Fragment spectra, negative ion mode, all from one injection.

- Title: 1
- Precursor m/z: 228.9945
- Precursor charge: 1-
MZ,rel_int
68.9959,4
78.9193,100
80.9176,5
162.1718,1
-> Tentative composition C4H3F6O4-. This scan alone may not settle the call. Much of the strong signal is not assigned to this ion. RT 440 s. Energy setting: 53.

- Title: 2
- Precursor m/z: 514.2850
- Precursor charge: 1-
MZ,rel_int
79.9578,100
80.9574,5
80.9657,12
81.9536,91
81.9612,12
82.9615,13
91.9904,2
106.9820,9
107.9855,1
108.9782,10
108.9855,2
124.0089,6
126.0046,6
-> Likely Taurocholic acid, CC(CCC(=O)NCCS(=O)(=O)O)C1CCC2C3C(O)CC4CC(O)CCC4(C)C3CC(O)C12C or a close isomer (C26H45NO7S, [M-H]-). Much of the strong signal is not assigned to this ion. RT 424 s. Energy setting: 53.

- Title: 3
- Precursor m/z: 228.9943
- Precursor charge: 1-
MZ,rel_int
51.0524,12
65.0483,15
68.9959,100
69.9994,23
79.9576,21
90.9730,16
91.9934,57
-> Composition C4H3F6O4-; not identified further. This scan alone may not settle the call. Much of the strong signal is not assigned to this ion. RT 420 s. Energy setting: 53.

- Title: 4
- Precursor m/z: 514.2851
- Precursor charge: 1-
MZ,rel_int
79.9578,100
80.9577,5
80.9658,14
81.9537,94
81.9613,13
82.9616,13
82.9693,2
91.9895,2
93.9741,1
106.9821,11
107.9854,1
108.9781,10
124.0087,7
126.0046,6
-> Likely Taurocholic acid, CC(CCC(=O)NCCS(=O)(=O)O)C1CCC2C3C(O)CC4CC(O)CCC4(C)C3CC(O)C12C or a close isomer (C26H45NO7S, [M-H]-). RT 408 s. Energy setting: 53.

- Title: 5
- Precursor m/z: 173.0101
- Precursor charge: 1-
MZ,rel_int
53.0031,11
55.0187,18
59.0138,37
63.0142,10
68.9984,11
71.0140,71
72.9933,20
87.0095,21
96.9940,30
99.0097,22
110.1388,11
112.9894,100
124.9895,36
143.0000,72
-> Mass differences fit CH2O to 143.0000, C2H4O2 to 112.9894, C2H2O3 to 99.0097, C3H2O3 to 87.0095. Small ions: 72.9933 C2HO3-, 71.0140 C3H3O2-, 59.0138 C2H3O2-, 55.0187 C3H3O-. RT 427 s. Energy setting: 53.

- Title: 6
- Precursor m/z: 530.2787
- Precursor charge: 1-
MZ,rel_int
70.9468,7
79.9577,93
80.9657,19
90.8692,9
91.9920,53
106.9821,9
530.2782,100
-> Likely formula C26H45NO8S ([M-H]-, ion C26H44NO8S-). Class: Steroids and steroid derivatives. RT 405 s. Energy setting: 53.
Peaks: 530.2782: C26H44NO8S- precursor; 80.9657: HO3S-

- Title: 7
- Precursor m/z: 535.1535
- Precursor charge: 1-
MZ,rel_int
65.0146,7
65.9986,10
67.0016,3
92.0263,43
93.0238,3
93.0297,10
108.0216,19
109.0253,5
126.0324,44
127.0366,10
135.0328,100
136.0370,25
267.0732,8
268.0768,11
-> Tentative composition C20H23N8O10-. RT 443 s. Energy setting: 53.
Peaks: 135.0328: C7H5NO2-•; 126.0324: C6H6O3-•; 108.0216: C6H4O2-•; 92.0263: C4H2N3-; 65.9986: C3NO-; 65.0146: C3HN2-
Structure candidates for C10H12N4O5 [2M-H]-, most likely first: Inosine, O=c1nc[nH]c2c1ncn2C1OC(CO)C(O)C1O: 30%; none of these: 70%

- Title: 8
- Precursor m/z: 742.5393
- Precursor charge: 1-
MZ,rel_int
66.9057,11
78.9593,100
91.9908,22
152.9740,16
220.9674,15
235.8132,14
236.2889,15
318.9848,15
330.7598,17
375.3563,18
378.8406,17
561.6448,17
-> Tentative composition C41H77NO8P-. Much of the strong signal is not assigned to this ion. RT 408 s. Energy setting: 53.

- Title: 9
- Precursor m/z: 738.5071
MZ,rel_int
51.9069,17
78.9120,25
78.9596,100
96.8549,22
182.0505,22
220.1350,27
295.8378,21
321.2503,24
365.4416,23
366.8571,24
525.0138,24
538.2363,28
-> Tentative composition C41H73NO8P-. This scan alone may not settle the call. Much of the strong signal is not assigned to this ion. RT 408 s. Energy setting: 53.

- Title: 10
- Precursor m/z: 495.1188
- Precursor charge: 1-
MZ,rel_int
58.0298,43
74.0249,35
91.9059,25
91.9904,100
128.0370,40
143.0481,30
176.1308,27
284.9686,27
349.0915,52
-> Small ions: 74.0249 C2H4NO2-, 58.0298 C2H4NO-. Possible markers: 74.0249 (glycinate). RT 450 s. Energy setting: 53.

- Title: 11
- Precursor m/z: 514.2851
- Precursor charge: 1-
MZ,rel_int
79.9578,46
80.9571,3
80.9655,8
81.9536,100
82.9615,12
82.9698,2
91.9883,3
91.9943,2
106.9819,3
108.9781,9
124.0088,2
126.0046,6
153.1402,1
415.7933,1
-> Tentative composition C26H44NO7S-. Much of the strong signal is not assigned to this ion. RT 407 s. Energy setting: 53.

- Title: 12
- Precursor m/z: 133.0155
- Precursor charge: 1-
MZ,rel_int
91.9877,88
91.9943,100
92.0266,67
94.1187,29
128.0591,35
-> Tentative composition C5HN4O-. This scan alone may not settle the call. Much of the strong signal is not assigned to this ion. RT 388 s. Energy setting: 53.

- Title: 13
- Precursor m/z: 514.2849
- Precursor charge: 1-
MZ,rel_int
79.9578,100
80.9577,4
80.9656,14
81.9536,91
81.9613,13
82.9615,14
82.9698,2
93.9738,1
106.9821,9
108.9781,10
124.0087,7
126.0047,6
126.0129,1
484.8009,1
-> Likely Taurocholic acid, CC(CCC(=O)NCCS(=O)(=O)O)C1CCC2C3C(O)CC4CC(O)CCC4(C)C3CC(O)C12C or a close isomer (C26H45NO7S, [M-H]-). Class: Steroids and steroid derivatives. RT 401 s. Energy setting: 53.
Peaks: 126.0047: CH4NO6-; 108.9781: CHO6-; 80.9656: HO3S-
Structure candidates for C26H45NO7S [M-H]-, most likely first: taurohyocholic acid, CC(CCC(=O)NCCS(=O)(=O)O)C1CCC2C3C(O)C(O)C4CC(O)CCC4(C)C3CCC12C: 7%; Taurocholic acid, CC(CCC(=O)NCCS(=O)(=O)O)C1CCC2C3C(O)CC4CC(O)CCC4(C)C3CC(O)C12C: 6%; CC(CCC(=O)NCCS(=O)(=O)O)C1CCC2C3(O)CCC4CC(O)CCC4(C)C3CC(O)C12C: 4%; none of these: 83%

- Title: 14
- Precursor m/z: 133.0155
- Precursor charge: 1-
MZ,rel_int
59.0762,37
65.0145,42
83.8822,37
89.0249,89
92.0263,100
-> Tentative composition C5HN4O-. This scan alone may not settle the call. Much of the strong signal is not assigned to this ion. RT 411 s. Energy setting: 53.

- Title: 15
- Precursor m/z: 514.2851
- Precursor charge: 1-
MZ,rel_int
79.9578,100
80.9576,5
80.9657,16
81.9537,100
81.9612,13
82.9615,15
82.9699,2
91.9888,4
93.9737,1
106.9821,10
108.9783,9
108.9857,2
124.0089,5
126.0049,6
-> Tentative composition C26H44NO7S-. Much of the strong signal is not assigned to this ion. RT 401 s. Energy setting: 53.

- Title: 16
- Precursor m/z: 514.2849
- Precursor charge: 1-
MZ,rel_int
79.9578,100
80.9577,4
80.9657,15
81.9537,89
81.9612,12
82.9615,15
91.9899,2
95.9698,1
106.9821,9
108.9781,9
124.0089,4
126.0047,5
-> Likely Taurocholic acid, CC(CCC(=O)NCCS(=O)(=O)O)C1CCC2C3C(O)CC4CC(O)CCC4(C)C3CC(O)C12C or a close isomer (C26H45NO7S, [M-H]-). Much of the strong signal is not assigned to this ion. RT 398 s. Energy setting: 53.

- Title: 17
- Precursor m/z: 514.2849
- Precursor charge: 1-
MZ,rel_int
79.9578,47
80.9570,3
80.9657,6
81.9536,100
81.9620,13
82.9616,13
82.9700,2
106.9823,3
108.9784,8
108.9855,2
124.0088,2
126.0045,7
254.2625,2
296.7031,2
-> Tentative composition C26H44NO7S-. Much of the strong signal is not assigned to this ion. RT 384 s. Energy setting: 53.

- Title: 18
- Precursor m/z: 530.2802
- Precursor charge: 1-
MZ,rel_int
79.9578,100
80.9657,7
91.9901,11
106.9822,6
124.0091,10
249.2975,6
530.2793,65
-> Likely formula C26H45NO8S ([M-H]-, ion C26H44NO8S-). Class: Steroids and steroid derivatives. RT 420 s. Energy setting: 53.
Peaks: 530.2793: C26H44NO8S- precursor; 80.9657: HO3S-

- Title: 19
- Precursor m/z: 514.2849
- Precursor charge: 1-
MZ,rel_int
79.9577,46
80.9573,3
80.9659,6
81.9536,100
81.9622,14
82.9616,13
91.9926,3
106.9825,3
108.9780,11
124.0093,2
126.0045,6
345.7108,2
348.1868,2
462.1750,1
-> Tentative composition C26H44NO7S-. Much of the strong signal is not assigned to this ion. RT 398 s. Energy setting: 53.

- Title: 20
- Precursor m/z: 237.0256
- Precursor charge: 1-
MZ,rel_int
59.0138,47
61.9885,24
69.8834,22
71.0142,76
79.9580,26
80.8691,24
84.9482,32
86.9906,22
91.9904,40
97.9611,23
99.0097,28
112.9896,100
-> Tentative composition C7H9O9-. This ion alone may not settle the call. Much of the strong signal is not assigned to this ion. RT 436 s. Energy setting: 53.

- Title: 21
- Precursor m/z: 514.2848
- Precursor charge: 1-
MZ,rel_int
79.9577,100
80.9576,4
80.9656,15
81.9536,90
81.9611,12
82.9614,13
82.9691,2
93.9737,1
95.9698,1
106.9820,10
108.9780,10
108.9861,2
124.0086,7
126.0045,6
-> Likely Taurocholic acid, CC(CCC(=O)NCCS(=O)(=O)O)C1CCC2C3C(O)CC4CC(O)CCC4(C)C3CC(O)C12C or a close isomer (C26H45NO7S, [M-H]-). Class: Steroids and steroid derivatives. RT 414 s. Energy setting: 53.
Peaks: 126.0045: CH4NO6-; 108.9780: CHO6-; 80.9656: HO3S-
Structure candidates for C26H45NO7S [M-H]-, most likely first: taurohyocholic acid, CC(CCC(=O)NCCS(=O)(=O)O)C1CCC2C3C(O)C(O)C4CC(O)CCC4(C)C3CCC12C: 7%; Taurocholic acid, CC(CCC(=O)NCCS(=O)(=O)O)C1CCC2C3C(O)CC4CC(O)CCC4(C)C3CC(O)C12C: 6%; CC(CCC(=O)NCCS(=O)(=O)O)C1CCC2C3(O)CCC4CC(O)CCC4(C)C3CC(O)C12C: 4%; none of these: 83%

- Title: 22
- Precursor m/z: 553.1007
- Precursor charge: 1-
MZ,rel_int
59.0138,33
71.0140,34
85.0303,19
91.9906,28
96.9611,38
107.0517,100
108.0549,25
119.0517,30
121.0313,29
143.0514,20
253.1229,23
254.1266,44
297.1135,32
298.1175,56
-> Tentative composition C24H25O13S-. RT 453 s. Energy setting: 53.

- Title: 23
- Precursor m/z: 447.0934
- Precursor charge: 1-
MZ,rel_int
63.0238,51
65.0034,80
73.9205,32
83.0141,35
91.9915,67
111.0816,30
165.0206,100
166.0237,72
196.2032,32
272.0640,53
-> Composition C21H19O11-; not identified further. This scan alone may not settle the call. RT 401 s. Energy setting: 53.

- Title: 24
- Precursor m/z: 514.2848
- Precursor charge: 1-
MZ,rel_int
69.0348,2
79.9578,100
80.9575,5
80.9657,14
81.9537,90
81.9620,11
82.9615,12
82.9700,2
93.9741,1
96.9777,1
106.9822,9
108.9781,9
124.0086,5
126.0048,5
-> Likely Taurocholic acid, CC(CCC(=O)NCCS(=O)(=O)O)C1CCC2C3C(O)CC4CC(O)CCC4(C)C3CC(O)C12C or a close isomer (C26H45NO7S, [M-H]-). Class: Steroids and steroid derivatives. RT 424 s. Energy setting: 53.
Peaks: 126.0048: CH4NO6-; 108.9781: CHO6-; 80.9657: HO3S-
Structure candidates for C26H45NO7S [M-H]-, most likely first: taurohyocholic acid, CC(CCC(=O)NCCS(=O)(=O)O)C1CCC2C3C(O)C(O)C4CC(O)CCC4(C)C3CCC12C: 7%; Taurocholic acid, CC(CCC(=O)NCCS(=O)(=O)O)C1CCC2C3C(O)CC4CC(O)CCC4(C)C3CC(O)C12C: 6%; CC(CCC(=O)NCCS(=O)(=O)O)C1CCC2C3(O)CCC4CC(O)CCC4(C)C3CC(O)C12C: 4%; none of these: 83%

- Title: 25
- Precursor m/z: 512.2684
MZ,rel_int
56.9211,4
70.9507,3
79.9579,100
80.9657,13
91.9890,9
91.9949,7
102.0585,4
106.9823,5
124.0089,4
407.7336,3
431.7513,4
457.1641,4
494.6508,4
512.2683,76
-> Likely formula C26H43NO7S ([M-H]-, ion C26H42NO7S-). Class: Steroids and steroid derivatives. This scan alone may not settle the call. RT 384 s. Energy setting: 53.
Peaks: 512.2683: C26H42NO7S- precursor; 80.9657: HO3S-
Structure candidates for C26H43NO7S [M-H]-, most likely first: CC(C=CC(=O)NCCS(=O)(=O)O)C1CCC2C3C(O)C(O)C4CC(O)CCC4(C)C3CCC12C: 12%; CC(CCC(=O)NCCS(=O)(=O)O)C1CCC2C3C(O)C=C4CC(O)CCC4(C)C3CC(O)C12C (in silico): 3%; none of these: 85%

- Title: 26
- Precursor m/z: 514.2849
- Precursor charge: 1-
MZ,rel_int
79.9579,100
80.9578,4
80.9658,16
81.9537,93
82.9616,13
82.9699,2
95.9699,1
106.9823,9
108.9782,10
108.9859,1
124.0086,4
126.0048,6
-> Likely Taurocholic acid, CC(CCC(=O)NCCS(=O)(=O)O)C1CCC2C3C(O)CC4CC(O)CCC4(C)C3CC(O)C12C or a close isomer (C26H45NO7S, [M-H]-). Class: Steroids and steroid derivatives. RT 378 s. Energy setting: 53.
Peaks: 126.0048: CH4NO6-; 108.9782: CHO6-; 80.9658: HO3S-
Structure candidates for C26H45NO7S [M-H]-, most likely first: taurohyocholic acid, CC(CCC(=O)NCCS(=O)(=O)O)C1CCC2C3C(O)C(O)C4CC(O)CCC4(C)C3CCC12C: 7%; Taurocholic acid, CC(CCC(=O)NCCS(=O)(=O)O)C1CCC2C3C(O)CC4CC(O)CCC4(C)C3CC(O)C12C: 6%; CC(CCC(=O)NCCS(=O)(=O)O)C1CCC2C3(O)CCC4CC(O)CCC4(C)C3CC(O)C12C: 4%; none of these: 83%

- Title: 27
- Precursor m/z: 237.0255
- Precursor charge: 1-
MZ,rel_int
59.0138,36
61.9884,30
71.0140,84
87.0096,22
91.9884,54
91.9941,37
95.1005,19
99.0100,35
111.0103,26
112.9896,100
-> Tentative composition C7H9O9-. This ion alone may not settle the call. Much of the strong signal is not assigned to this ion. RT 459 s. Energy setting: 53.

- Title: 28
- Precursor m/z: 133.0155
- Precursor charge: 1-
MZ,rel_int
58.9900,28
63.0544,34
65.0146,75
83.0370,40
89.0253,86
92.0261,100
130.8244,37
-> Tentative composition C5HN4O-. This scan alone may not settle the call. Much of the strong signal is not assigned to this ion. RT 385 s. Energy setting: 53.

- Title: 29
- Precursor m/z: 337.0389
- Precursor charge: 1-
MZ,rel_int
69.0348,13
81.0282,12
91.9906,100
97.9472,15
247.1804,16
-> Small ions: 69.0348 C4H5O-. Ranked ion formulas (unconfirmed): C15H13O7S- 0.35. RT 378 s. Energy setting: 53.

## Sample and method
Organism or sample type: Mus musculus
Instrument: Thermo Q Exactive Orbitrap
Sample metadata: material: duodenum intestinal content; time: 4 h after injection; treatment: vehicle (saline); chromatography: HILIC; Merck SeQuant ZIC-HILIC (150 x 2.1 mm, 5 µm); treatment group: Vehicle; sample source: Intestinal content
Study: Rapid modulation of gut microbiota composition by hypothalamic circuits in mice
